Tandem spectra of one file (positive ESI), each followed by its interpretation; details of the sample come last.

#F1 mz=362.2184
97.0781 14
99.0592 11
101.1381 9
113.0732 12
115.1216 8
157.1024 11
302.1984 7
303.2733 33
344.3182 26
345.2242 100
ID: Ion formula probably C17H32NO7+. A better scan would help confirm this. Eluted at 505 s.

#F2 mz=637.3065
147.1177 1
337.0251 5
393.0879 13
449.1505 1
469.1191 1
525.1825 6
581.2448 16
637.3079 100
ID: Tentatively CC(C)(C)c1ccc(OP2(=O)OCC3(CO2)COP(=O)(Oc2ccc(C(C)(C)C)cc2C(C)(C)C)OC3)c(C(C)(C)C)c1 (C33H50O8P2, [M+H]+). A better scan would help confirm this. (p = 0.60). Eluted at 510 s.
Annotated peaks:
  m/z 337.0251 C11H15O8P2+
  m/z 393.0879 C15H23O8P2+
  m/z 449.1505 C19H31O8P2+
  m/z 469.1191 C21H27O8P2+
  m/z 525.1825 C25H35O8P2+
  m/z 581.2448 C29H43O8P2+
  m/z 637.3079 C33H51O8P2+ (precursor)
Ranked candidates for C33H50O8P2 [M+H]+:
  CC(C)(C)c1ccc(OP2(=O)OCC3(CO2)COP(=O)(Oc2ccc(C(C)(C)C)cc2C(C)(C)C)OC3)c(C(C)(C)C)c1, p=0.60
  none of these, p=0.40

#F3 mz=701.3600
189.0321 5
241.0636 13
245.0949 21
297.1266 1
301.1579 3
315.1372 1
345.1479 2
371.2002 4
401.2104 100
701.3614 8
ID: Ion formula probably C35H59O10P2+. (p = 0.75). Eluted at 512 s.
Annotated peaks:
  m/z 189.0321 C7H10O4P+
  m/z 241.0636 C11H14O4P+
  m/z 245.0949 C11H18O4P+
  m/z 401.2104 C20H34O6P+
  m/z 701.3614 C35H59O10P2+ (precursor)

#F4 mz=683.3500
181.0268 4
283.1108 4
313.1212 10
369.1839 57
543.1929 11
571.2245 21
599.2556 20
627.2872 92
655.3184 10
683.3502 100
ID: Losses from the precursor: C2H4 to 655.3184, C4H8 to 627.2872. Eluted at 517 s.

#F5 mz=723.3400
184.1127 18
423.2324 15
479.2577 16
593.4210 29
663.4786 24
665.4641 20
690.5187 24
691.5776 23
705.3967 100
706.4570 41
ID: Ion formula probably C35H58NaO10P2+. This ion alone may not settle the call. Eluted at 519 s.

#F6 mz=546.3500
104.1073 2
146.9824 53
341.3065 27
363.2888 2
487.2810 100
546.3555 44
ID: Tentatively the lipid LPC 18:0 (C26H54NO7P, [M+Na]+). (p = 0.57). Eluted at 525 s.
Annotated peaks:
  m/z 146.9824 C2H5NaO4P+
  m/z 341.3065 C21H41O3+
  m/z 487.2810 C23H45NaO7P+
  m/z 546.3555 C26H54NNaO7P+ (precursor)

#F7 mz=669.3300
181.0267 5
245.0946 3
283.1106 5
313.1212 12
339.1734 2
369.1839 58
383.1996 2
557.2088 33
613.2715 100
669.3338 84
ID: Ranked ion formulas (unconfirmed): C41H46N2NaO5+ 0.33. Eluted at 530 s.

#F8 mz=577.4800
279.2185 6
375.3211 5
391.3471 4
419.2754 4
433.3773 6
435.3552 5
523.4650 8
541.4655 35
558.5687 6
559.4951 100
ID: The ion is C36H65O5+. A better scan would help confirm this. Much of the strong signal is not assigned to this ion. Eluted at 532 s.

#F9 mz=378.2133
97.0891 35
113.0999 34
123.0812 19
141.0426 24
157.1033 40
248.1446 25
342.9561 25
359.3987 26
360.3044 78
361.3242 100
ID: Small ions: 123.0812 C8H11O+. Eluted at 536 s.

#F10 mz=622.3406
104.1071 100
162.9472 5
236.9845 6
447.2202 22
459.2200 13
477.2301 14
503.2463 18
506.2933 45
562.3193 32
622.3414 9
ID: Losses from the precursor: C2H4O2 to 562.3193. Small ions: 104.1071 C5H14NO+. Often a marker: 104.1071 (choline); isomers are possible. Eluted at 552 s.

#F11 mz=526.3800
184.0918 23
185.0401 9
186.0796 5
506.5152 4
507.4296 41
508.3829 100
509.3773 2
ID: Ion formula probably C26H55NO7P+. What was isolated is the M+2 isotope of that ion. Eluted at 554 s.

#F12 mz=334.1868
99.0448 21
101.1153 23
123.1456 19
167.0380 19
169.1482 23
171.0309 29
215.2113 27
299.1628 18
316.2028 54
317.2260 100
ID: Small ions: 99.0448 C5H7O2+. Eluted at 566 s.

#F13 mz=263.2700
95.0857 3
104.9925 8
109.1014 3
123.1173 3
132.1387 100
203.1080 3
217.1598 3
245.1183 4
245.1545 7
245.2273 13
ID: Ion formula probably C14H35N2O2+. (p = 0.74). Eluted at 567 s.
Annotated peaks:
  m/z 132.1387 C7H18NO+

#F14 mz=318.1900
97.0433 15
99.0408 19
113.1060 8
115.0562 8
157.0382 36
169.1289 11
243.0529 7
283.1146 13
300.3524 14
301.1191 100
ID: The ion is C15H28NO6+. A better scan would help confirm this. Much of the strong signal is not assigned to this ion. Eluted at 574 s.

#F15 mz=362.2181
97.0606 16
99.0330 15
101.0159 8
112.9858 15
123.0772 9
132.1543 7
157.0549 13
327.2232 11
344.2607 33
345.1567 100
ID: The ion is C17H32NO7+. A better scan would help confirm this. Eluted at 580 s.

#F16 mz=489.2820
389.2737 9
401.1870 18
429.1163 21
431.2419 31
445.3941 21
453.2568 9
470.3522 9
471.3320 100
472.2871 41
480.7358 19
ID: Ion formula probably C26H42NaO7+. A better scan would help confirm this. Eluted at 587 s.

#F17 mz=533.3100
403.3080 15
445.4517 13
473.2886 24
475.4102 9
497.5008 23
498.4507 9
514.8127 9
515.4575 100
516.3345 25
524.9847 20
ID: Ion formula probably C30H45O8+. A better scan would help confirm this. Eluted at 588 s.

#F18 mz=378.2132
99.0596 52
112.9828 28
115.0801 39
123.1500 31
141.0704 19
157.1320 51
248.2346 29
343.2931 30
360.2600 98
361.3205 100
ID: Ion formula probably C17H32NO8+. A better scan would help confirm this. Much of the strong signal is not assigned to this ion. Eluted at 591 s.

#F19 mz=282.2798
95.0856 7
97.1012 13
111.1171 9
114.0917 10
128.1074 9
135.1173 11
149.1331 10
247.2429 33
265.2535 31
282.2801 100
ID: Tentatively the lipid FA 18:1 amide (C18H35NO, [M+H]+). (p = 0.50). Eluted at 596 s.
Annotated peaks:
  m/z 95.0856 C7H11+
  m/z 97.1012 C7H13+
  m/z 111.1171 C8H15+
  m/z 114.0917 C6H12NO+
  m/z 128.1074 C7H14NO+
  m/z 135.1173 C10H15+
  m/z 149.1331 C11H17+
  m/z 247.2429 C18H31+
  m/z 265.2535 C18H33O+
  m/z 282.2801 C18H36NO+ (precursor)

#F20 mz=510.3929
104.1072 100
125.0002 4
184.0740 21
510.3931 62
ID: Probably LPC O-18:0, C26H56NO6P, as [M+H]+. (p = 0.75). Eluted at 604 s.
Annotated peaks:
  m/z 104.1072 C5H14NO+
  m/z 184.0740 C5H15NO4P+
  m/z 510.3931 C26H57NO6P+ (precursor)

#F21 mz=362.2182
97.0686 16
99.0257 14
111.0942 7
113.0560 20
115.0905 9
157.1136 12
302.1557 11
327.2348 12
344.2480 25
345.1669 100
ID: The ion is C17H32NO7+. A better scan would help confirm this. Eluted at 612 s.

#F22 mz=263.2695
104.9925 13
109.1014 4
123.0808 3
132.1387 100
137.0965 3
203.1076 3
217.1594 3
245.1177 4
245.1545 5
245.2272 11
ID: Ion formula probably C14H35N2O2+. (p = 0.74). Eluted at 614 s.
Annotated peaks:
  m/z 132.1387 C7H18NO+

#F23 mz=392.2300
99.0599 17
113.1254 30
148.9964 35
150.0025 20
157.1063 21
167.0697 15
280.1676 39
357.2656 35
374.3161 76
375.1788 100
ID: Ion formula probably C18H34NO8+. A better scan would help confirm this. Eluted at 628 s.

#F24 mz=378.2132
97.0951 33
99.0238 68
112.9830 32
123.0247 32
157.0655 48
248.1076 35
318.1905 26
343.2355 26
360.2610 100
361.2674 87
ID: Unknown. Eluted at 634 s.

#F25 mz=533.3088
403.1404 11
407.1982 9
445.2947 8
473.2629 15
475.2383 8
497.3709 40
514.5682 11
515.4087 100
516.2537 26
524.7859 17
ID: Ion formula probably C30H45O8+. A better scan would help confirm this. Much of the strong signal is not assigned to this ion. Eluted at 646 s.

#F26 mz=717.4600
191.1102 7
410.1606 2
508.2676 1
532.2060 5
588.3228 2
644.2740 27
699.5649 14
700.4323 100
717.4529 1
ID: [M+NH4]+ of C42H57N3O6, probably Antioxidant TH-1790, Cc1cc(C(C)(C)C)c(O)c(C)c1Cn1c(=O)n(Cc2c(C)cc(C(C)(C)C)c(O)c2C)c(=O)n(Cc2c(C)cc(C(C)(C)C)c(O)c2C)c1=O. A better scan would help confirm this. (p = 0.76). Eluted at 648 s.
Annotated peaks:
  m/z 700.4323 C42H58N3O6+
  m/z 717.4529 C42H61N4O6+ (precursor)
Ranked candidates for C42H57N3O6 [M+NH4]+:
  Antioxidant TH-1790, Cc1cc(C(C)(C)C)c(O)c(C)c1Cn1c(=O)n(Cc2c(C)cc(C(C)(C)C)c(O)c2C)c(=O)n(Cc2c(C)cc(C(C)(C)C)c(O)c2C)c1=O, p=0.76
  none of these, p=0.24

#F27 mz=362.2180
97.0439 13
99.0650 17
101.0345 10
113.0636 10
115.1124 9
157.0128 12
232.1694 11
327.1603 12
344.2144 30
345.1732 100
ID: The ion is C17H32NO7+. A better scan would help confirm this. Eluted at 668 s.

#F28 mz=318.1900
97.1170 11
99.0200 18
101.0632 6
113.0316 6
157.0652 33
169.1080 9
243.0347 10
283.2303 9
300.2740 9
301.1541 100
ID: The ion is C15H28NO6+. A better scan would help confirm this. Eluted at 683 s.

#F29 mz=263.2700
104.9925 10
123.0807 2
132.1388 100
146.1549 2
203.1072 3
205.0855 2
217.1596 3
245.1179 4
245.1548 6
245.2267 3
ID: Ion formula probably C14H35N2O2+. (p = 0.74). Eluted at 688 s.
Annotated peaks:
  m/z 132.1388 C7H18NO+

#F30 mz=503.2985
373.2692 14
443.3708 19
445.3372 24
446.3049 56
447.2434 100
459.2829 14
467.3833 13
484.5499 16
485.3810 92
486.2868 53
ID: Ion formula probably C27H44NaO7+. Eluted at 690 s.

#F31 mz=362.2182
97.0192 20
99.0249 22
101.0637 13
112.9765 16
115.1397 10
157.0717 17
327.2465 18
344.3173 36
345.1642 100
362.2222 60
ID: The ion is C17H32NO7+. A better scan would help confirm this. Eluted at 698 s.

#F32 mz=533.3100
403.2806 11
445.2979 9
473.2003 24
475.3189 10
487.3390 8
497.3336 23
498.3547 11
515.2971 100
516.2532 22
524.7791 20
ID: Ion formula probably C28H46NaO8+. Eluted at 702 s.

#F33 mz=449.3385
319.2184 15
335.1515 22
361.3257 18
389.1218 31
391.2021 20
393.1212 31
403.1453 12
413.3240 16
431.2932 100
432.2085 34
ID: Ion formula probably C26H45N2O4+. A better scan would help confirm this. Much of the strong signal is not assigned to this ion. Eluted at 706 s.

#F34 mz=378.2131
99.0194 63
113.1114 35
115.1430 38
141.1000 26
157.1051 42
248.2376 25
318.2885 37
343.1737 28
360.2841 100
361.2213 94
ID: Small ions: 99.0194 C3H3N2O2+. Eluted at 706 s.

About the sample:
MS platform: LTQ Velos ETD
Study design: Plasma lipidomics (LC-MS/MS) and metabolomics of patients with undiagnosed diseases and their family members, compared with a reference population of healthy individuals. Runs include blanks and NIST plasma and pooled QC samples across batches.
Method: LC-MS/MS lipidomics, positive mode
Run type: pooled QC
Project: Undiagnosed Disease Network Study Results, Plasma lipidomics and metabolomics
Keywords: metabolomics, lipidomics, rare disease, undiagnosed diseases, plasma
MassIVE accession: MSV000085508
